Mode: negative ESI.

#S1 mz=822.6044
303.2329 | 100% C20H31O2-; 339.3271 | 58% C22H43O2-; 61.9871 | 30%; 78.9580 | 20%; 301.7973 | 17%; 822.6044 | 15% C47H85NO8P- (precursor); 536.3732 | 12% C27H55NO7P-; 259.2449 | 7%; 59.0127 | 6%; 672.9251 | 5%; 121.1409 | 5%; 707.6531 | 5%; 403.3168 | 5%; 106.8505 | 5%; 126.9363 | 4%
What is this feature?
The ion is C47H85NO8P-. Class: Glycerophospholipids. This scan alone may not settle the call. Observed at 7.5 min. Energy setting: 40.

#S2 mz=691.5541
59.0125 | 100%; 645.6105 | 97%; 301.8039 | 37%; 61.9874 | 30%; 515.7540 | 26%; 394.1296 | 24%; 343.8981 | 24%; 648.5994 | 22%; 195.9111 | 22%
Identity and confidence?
Reads as inorganic or metal-containing ion. The spectrum may be mixed. Observed at 7.5 min. Energy setting: 40.

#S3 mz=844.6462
281.2479 | 100% C18H33O2-; 784.6326 | 94%; 78.9580 | 75% O3P-; 337.3109 | 72% C22H41O2-; 309.2810 | 50%; 301.7805 | 37%; 636.0402 | 16%; 82.9155 | 16%; 202.8462 | 15%; 289.7403 | 15%; 505.5582 | 14%; 407.2027 | 14%
Best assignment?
Ion formula probably C47H91NO9P-. Observed at 7.5 min. Energy setting: 40.

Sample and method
Species: Homo sapiens
MS platform: Thermo Q Exactive HF hybrid Orbitrap
Study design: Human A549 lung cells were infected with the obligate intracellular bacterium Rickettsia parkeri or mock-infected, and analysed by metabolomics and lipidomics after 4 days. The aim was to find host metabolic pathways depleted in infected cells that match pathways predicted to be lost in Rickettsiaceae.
Strain: A549
Time: 4 days
Material: A549 cells
Treatment: mock infection (DMEM only)
Project: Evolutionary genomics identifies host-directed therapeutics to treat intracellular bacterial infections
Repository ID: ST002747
